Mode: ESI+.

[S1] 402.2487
'169.0863','0.11' (C9H13O3+) | '167.1067','0.13' (C10H15O2+) | '157.0859','0.16' (C8H13O3+) | '141.0912','0.21' (C8H13O2+) | '139.1122','0.22' (C9H15O+) | '137.0965','0.39' (C9H13O+) | '135.1171','0.18' (C10H15+) | '133.1015','0.14' (C10H13+) | '127.0757','0.15' (C7H11O2+) | '125.0962','0.20' (C8H13O+) | '123.1170','0.23' (C9H15+) | '123.0807','1.00' | '121.1015','0.49' | '121.0651','0.11' (C8H9O+) | '119.0858','0.13' (C9H11+) | '115.0757','0.15' (C6H11O2+) | '113.0599','0.65' (C6H9O2+) | '111.0807','0.31' (C7H11O+) | '109.1013','0.36' (C8H13+) | '109.0650','0.11' (C7H9O+) | '107.0857','0.29' (C8H11+) | '105.0701','0.36' (C8H9+) | '101.0598','0.27' (C5H9O2+) | '99.0806','0.20' (C6H11O+) | '99.0441','0.92' (C5H7O2+) | '97.0649','0.90' (C6H9O+) | '95.0856','0.38' (C7H11+) | '93.0700','0.20' (C7H9+) | '85.0650','0.14' (C5H9O+) | '81.0701','0.17' (C6H9+) | '74.0967','0.19' | '69.0703','0.20' (C5H9+) | '69.0338','0.12' (C4H5O+) | '67.0546','0.14' (C5H7+) | '57.0340','0.18' (C3H5O+) | '55.0547','0.16' (C4H7+)
ID: Best ion formula, uncertain: C20H36NO7+. Retention 267 s.

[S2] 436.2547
'157.0859','0.26' (C8H13O3+) | '141.0912','0.12' (C8H13O2+) | '137.0965','0.12' (C9H13O+) | '131.0704','0.11' (C6H11O3+) | '125.0599','0.09' (C7H9O2+) | '123.0806','0.48' | '123.0417','0.13' | '121.1014','0.20' | '115.0756','0.18' (C6H11O2+) | '113.0599','0.44' (C6H9O2+) | '111.0806','0.29' (C7H11O+) | '109.1014','0.08' (C8H13+) | '109.0650','0.11' (C7H9O+) | '107.0856','0.08' (C8H11+) | '101.0599','0.37' (C5H9O2+) | '99.0805','0.07' (C6H11O+) | '99.0442','1.00' (C5H7O2+) | '98.0683','0.08' | '97.0649','0.82' (C6H9O+) | '95.0856','0.25' (C7H11+) | '95.0491','0.11' (C6H7O+) | '93.0697','0.11' (C7H9+) | '85.0649','0.19' (C5H9O+) | '83.0856','0.07' (C6H11+) | '83.0493','0.16' (C5H7O+) | '81.0700','0.14' (C6H9+) | '79.0544','0.11' (C6H7+) | '75.0443','0.09' (C3H7O2+) | '73.0651','0.15' (C4H9O+) | '71.0495','0.19' (C4H7O+) | '69.0702','0.16' (C5H9+) | '69.0339','0.17' (C4H5O+) | '67.0546','0.12' (C5H7+) | '59.0496','0.27' (C3H7O+) | '57.0340','0.36' (C3H5O+) | '55.0547','0.19' (C4H7+)
ID: Likely formula C20H34O9 ([M+NH4]+, ion C20H38NO9+). Retention 268 s.

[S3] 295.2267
'295.2268','0.54' (C18H31O3+ precursor) | '277.2161','0.31' (C18H29O2+ loss of H2O) | '235.2059','0.19' (C16H27O+ loss of C2H4O2) | '219.1747','0.17' (C15H23O+ loss of C3H8O2) | '201.1646','0.15' (C15H21+ loss of C3H10O3) | '179.1437','0.14' (C12H19O+) | '159.1170','0.21' (C12H15+) | '158.9641','0.33' | '155.1069','0.30' (C9H15O2+) | '151.1118','0.26' (C10H15O+) | '149.1327','0.74' (C11H17+) | '137.0965','0.72' (C9H13O+) | '135.1172','0.21' (C10H15+) | '133.1015','0.15' (C10H13+) | '125.0964','0.38' (C8H13O+) | '123.1171','0.50' (C9H15+) | '123.0806','0.95' | '123.0420','0.16' | '121.1015','0.59' | '119.0859','0.37' (C9H11+) | '113.0598','0.15' (C6H9O2+) | '111.0806','0.22' (C7H11O+) | '109.1013','0.99' (C8H13+) | '109.0649','0.15' (C7H9O+) | '107.0857','0.38' (C8H11+) | '99.0805','0.25' (C6H11O+) | '99.0441','0.24' (C5H7O2+) | '97.0648','0.38' (C6H9O+) | '95.0855','0.61' (C7H11+) | '93.0700','0.18' (C7H9+) | '90.9767','1.00' | '83.0856','0.25' (C6H11+) | '81.0701','0.30' (C6H9+) | '80.9480','0.19' | '69.0702','0.40' (C5H9+) | '67.0546','0.17' (C5H7+)
ID: Ion formula C18H31O3+; adduct and structure open. Retention 266 s.

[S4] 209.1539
'209.1540','1.00' (C13H21O2+ precursor) | '193.1228','0.07' (C12H17O2+ loss of CH4) | '192.1025','0.02' | '168.0768','0.04' | '167.1543','0.06' | '153.0913','0.03' (C9H13O2+ loss of C4H8) | '151.1120','0.08' (C10H15O+ loss of C3H6O) | '151.0754','0.03' (C9H11O2+ loss of C4H10) | '151.0393','0.04' | '149.0963','0.03' (C10H13O+ loss of C3H8O) | '147.1171','0.04' (C11H15+ loss of C2H6O2) | '146.0301','0.05' | '139.1233','0.05' | '135.1172','0.06' (C10H15+ loss of C3H6O2) | '135.0806','0.03' (C9H11O+ loss of C4H10O) | '133.1015','0.04' (C10H13+ loss of C3H8O2) | '123.1169','0.04' (C9H15+ loss of C4H6O2) | '123.0806','0.05' | '121.1011','0.03' | '119.0859','0.03' (C9H11+ loss of C4H10O2) | '113.0598','0.02' (C6H9O2+ loss of C7H12) | '111.0807','0.03' (C7H11O+ loss of C6H10O) | '111.0443','0.02' (C6H7O2+ loss of C7H14) | '109.1014','0.04' (C8H13+) | '107.0855','0.05' (C8H11+) | '105.0702','0.03' (C8H9+) | '97.0648','0.03' (C6H9O+) | '95.0855','0.06' (C7H11+) | '93.0699','0.03' (C7H9+) | '84.9599','0.06' | '82.9450','0.03' | '81.0700','0.02' (C6H9+) | '80.9480','0.10' | '69.0702','0.02' (C5H9+) | '57.0703','0.04' (C4H9+) | '55.0547','0.02' (C4H7+)
ID: Likely formula C13H20O2 ([M+H]+, ion C13H21O2+). Retention 268 s.

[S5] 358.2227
'323.2221','0.26' | '295.2267','0.29' | '277.2161','0.30' | '169.0861','0.22' (C9H13O3+) | '167.1070','0.19' (C10H15O2+) | '165.0912','0.21' (C10H13O2+) | '155.1068','0.36' (C9H15O2+) | '153.0913','0.20' (C9H13O2+) | '149.1327','0.24' (C11H17+) | '139.1123','0.22' (C9H15O+) | '139.0758','0.26' (C8H11O2+) | '137.0965','0.78' (C9H13O+) | '127.0757','0.19' (C7H11O2+) | '125.0965','0.32' (C8H13O+) | '125.0600','0.18' (C7H9O2+) | '123.1170','0.38' (C9H15+) | '123.0807','1.00' | '121.1012','0.59' | '119.0858','0.20' (C9H11+) | '115.0756','0.25' (C6H11O2+) | '113.0599','0.99' (C6H9O2+) | '111.0806','0.60' (C7H11O+) | '111.0442','0.35' (C6H7O2+) | '109.1014','0.78' (C8H13+) | '109.0649','0.50' (C7H9O+) | '107.0857','0.42' (C8H11+) | '101.0598','0.41' (C5H9O2+) | '99.0804','0.34' (C6H11O+) | '99.0441','0.74' (C5H7O2+) | '97.0649','0.95' (C6H9O+) | '95.0855','0.68' (C7H11+) | '93.0699','0.28' (C7H9+) | '85.0286','0.29' (C4H5O2+) | '83.0857','0.20' (C6H11+) | '81.0701','0.21' (C6H9+) | '69.0703','0.19' (C5H9+)
ID: Likely formula C18H28O6 ([M+NH4]+, ion C18H32NO6+). Retention 264 s.

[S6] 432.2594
'157.0860','0.15' (C8H13O3+) | '155.1068','0.11' (C9H15O2+) | '141.0912','0.20' (C8H13O2+) | '139.0756','0.10' (C8H11O2+) | '137.0965','0.17' (C9H13O+) | '127.0757','0.14' (C7H11O2+) | '125.0964','0.16' (C8H13O+) | '125.0600','0.14' (C7H9O2+) | '123.1170','0.20' (C9H15+) | '123.0807','0.75' | '121.1015','0.29' | '119.0858','0.27' (C9H11+) | '115.0755','0.32' (C6H11O2+) | '113.0598','0.45' (C6H9O2+) | '111.0806','0.34' (C7H11O+) | '111.0442','0.10' (C6H7O2+) | '109.1015','0.28' (C8H13+) | '109.0650','0.28' (C7H9O+) | '107.0857','0.15' (C8H11+) | '101.0599','0.38' (C5H9O2+) | '99.0806','0.19' (C6H11O+) | '99.0441','0.83' (C5H7O2+) | '97.0649','1.00' (C6H9O+) | '95.0856','0.35' (C7H11+) | '93.0700','0.13' (C7H9+) | '85.0285','0.10' (C4H5O2+) | '83.0857','0.15' (C6H11+) | '81.0701','0.14' (C6H9+) | '79.0544','0.11' (C6H7+) | '74.0967','0.09' | '71.0495','0.14' (C4H7O+) | '69.0702','0.22' (C5H9+) | '67.0546','0.09' (C5H7+) | '59.0497','0.12' (C3H7O+) | '57.0340','0.15' (C3H5O+) | '55.0547','0.18' (C4H7+)
ID: Likely formula C21H34O8 ([M+NH4]+, ion C21H38NO8+). Retention 269 s.

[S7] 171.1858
'171.1857','0.11' (C10H23N2+ precursor) | '149.9406','0.02' | '143.1499','0.03' | '142.1467','0.42' | '141.1391','0.02' | '128.1437','0.07' (C8H18N+ loss of C2H5N) | '125.0965','0.02' | '113.1075','0.10' (C6H13N2+ loss of C4H10) | '113.0598','0.03' | '112.0756','0.01' | '111.0806','0.08' | '109.1012','0.01' | '107.0856','0.01' | '106.9633','0.01' | '101.1156','0.05' | '100.1121','1.00' (C6H14N+ loss of C4H9N) | '97.0649','0.02' | '95.0856','0.01' | '93.0699','0.02' | '89.0710','0.05' | '88.9527','0.06' | '86.0966','0.05' (C5H12N+ loss of C5H11N) | '83.0857','0.03' | '72.0811','0.07' (C4H10N+ loss of C6H13N) | '72.0447','0.05' | '69.0702','0.02' | '58.0657','0.01' | '55.0548','0.02'
ID: Likely formula C10H22N2 ([M+H]+, ion C10H23N2+). Retention 268 s.
Chance of each structure for C10H22N2 [M+H]+: N,N,N',N'-tetraethylethene-1,2-diamine, CCN(C=CN(CC)CC)CC (17%) | something else (83%)

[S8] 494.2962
'489.3068','0.05' | '334.2455','0.05' | '333.2426','0.21' (C21H33O3+) | '241.7449','0.05' | '209.0792','0.05' | '137.0962','0.07' (C9H13O+) | '124.0477','0.06' | '123.0807','0.33' | '123.0445','0.37' (C7H7O2+) | '121.1014','0.10' | '115.0756','0.08' (C6H11O2+) | '113.0598','0.21' (C6H9O2+) | '111.0806','0.11' (C7H11O+) | '109.1014','0.06' (C8H13+) | '109.0650','0.08' (C7H9O+) | '107.0856','0.06' (C8H11+) | '101.0599','0.20' (C5H9O2+) | '99.0442','0.31' (C5H7O2+) | '97.0648','0.39' (C6H9O+) | '95.0856','0.11' (C7H11+) | '95.0493','0.05' (C6H7O+) | '93.0699','0.07' (C7H9+) | '91.8898','0.06' | '85.0649','0.05' (C5H9O+) | '85.0285','1.00' (C4H5O2+) | '83.0857','0.06' (C6H11+) | '81.0700','0.06' (C6H9+) | '79.0545','0.06' (C6H7+) | '73.0652','0.08' (C4H9O+) | '71.0495','0.08' (C4H7O+) | '69.0702','0.11' (C5H9+) | '67.0546','0.08' (C5H7+) | '60.0812','0.18' (C3H10N+) | '59.0497','0.09' (C3H7O+) | '57.0340','0.08' (C3H5O+) | '55.0547','0.12' (C4H7+)
ID: Likely formula C23H43NO10 ([M+H]+, ion C23H44NO10+). Retention 264 s.

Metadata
Sample origin: Mus musculus
Instrument: Q Exactive
Treatment: mono-colonized with Lactobacillus plantarum
Material: feces
Title: Mono-Colonized GF Reporter Mice
